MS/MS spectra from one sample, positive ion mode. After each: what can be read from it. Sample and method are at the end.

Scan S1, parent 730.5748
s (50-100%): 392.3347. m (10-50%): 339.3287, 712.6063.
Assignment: Ion formula C41H81NO7P+; adduct and structure open. A better scan would help confirm this. tR 23.0 min.

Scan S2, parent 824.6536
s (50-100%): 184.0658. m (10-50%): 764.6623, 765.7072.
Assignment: Tentatively the lipid PC 40:2 (C48H92NO8P, [M+H-H2O]+). A better scan would help confirm this. (p = 0.70). tR 23.0 min.

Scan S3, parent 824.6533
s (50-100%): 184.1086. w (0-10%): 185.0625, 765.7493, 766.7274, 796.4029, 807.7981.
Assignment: Ion formula probably C48H91NO7P+. (p = 0.61). tR 23.0 min.

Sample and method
MS platform: LTQ Velos ETD
Run type: pooled QC
Method: LC-MS/MS lipidomics, positive mode
Project: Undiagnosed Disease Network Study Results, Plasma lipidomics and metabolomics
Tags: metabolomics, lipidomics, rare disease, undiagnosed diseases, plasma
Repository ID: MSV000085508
